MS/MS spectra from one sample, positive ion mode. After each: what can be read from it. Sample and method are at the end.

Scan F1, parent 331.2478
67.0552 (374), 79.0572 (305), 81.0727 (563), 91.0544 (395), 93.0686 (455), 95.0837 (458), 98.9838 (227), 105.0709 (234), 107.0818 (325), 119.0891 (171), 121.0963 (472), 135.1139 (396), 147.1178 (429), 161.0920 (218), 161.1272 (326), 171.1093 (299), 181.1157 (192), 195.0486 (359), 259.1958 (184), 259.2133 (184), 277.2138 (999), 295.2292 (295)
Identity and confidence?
Precursor loses 2 H2O to 295.2292. By mass alone: 147.1178 C11H15+, 121.0963 C4H13N2O2+, 105.0709 C8H9+, 91.0544 C7H7+, 67.0552 C5H7+. Often a marker: 91.0544 (benzyl or tropylium); isomers are possible. Formula: undetermined. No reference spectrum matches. Eluted at 1128 s.

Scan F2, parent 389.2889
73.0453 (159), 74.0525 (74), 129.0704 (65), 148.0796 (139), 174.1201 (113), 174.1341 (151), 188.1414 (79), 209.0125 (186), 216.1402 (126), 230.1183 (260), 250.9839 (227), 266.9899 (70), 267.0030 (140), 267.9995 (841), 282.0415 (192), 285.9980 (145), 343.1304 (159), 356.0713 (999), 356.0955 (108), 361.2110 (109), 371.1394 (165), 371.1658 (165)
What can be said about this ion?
By mass alone: 174.1341 C6H16N5O+, 129.0704 C10H9+. Formula: undetermined. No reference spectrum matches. Eluted at 1127 s.

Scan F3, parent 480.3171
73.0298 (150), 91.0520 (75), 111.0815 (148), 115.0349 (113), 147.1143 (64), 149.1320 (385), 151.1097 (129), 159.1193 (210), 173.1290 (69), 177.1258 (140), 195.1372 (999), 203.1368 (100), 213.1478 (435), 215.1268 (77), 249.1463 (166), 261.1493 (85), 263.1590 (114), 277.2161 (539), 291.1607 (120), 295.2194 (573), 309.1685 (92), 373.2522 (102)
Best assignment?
Ion formula probably C23H46NO9+. This scan alone may not settle the call. Eluted at 1127 s.

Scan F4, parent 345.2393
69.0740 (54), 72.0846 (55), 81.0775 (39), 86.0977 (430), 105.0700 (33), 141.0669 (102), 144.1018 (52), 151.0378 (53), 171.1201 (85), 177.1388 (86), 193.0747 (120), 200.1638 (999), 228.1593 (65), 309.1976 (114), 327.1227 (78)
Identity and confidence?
By mass alone: 86.0977 C5H12N+. Often a marker: 86.0977 (leucine or isoleucine immonium); isomers are possible. Tentative formulas, best first: C17H33N2O5+ (58% of fragment height). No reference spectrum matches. Eluted at 1127 s.

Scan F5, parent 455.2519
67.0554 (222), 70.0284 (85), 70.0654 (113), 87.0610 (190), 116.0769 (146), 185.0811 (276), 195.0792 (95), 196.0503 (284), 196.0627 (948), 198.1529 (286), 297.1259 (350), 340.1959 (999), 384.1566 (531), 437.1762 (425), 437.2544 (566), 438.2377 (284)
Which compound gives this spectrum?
By mass alone: 70.0654 C4H8N+, 70.0284 C3H4NO+, 67.0554 C5H7+. Formula: undetermined. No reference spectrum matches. Eluted at 1130 s.

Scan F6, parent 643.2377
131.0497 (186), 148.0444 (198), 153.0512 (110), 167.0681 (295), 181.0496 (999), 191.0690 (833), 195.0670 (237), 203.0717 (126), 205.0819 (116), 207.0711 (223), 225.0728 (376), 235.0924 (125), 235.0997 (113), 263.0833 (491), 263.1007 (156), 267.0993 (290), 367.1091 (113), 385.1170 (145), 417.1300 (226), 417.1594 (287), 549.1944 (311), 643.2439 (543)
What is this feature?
Ion formula C33H39O13+; adduct and structure open. This scan alone may not settle the call. Eluted at 1131 s.

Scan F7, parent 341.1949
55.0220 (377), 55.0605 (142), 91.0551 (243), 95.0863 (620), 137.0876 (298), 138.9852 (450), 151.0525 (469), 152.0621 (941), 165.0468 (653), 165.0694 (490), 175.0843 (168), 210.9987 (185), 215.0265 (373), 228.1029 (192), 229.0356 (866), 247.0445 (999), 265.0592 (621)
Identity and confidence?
By mass alone: 95.0863 C7H11+, 91.0551 C7H7+. Often a marker: 91.0551 (benzyl or tropylium); isomers are possible. Formula: undetermined. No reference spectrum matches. Eluted at 1128 s.

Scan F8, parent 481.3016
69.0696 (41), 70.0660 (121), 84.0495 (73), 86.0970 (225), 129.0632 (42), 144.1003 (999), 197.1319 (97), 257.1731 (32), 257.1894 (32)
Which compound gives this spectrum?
Ion formula probably C24H41N4O6+. Eluted at 1131 s.
Peaks:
- 197.1319 = C15H17+
- 86.0970 = C5H12N+
- 70.0660 = C4H8N+
- 69.0696 = C5H9+

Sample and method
Source given for the study: vinegar
Mass spectrometer: Agilent 5977B,  TripleTOF5600
Material: commercial vinegar
Study: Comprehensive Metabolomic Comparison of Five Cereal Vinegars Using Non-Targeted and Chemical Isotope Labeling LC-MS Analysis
Keywords: GC-MS, LC-MS
Accession: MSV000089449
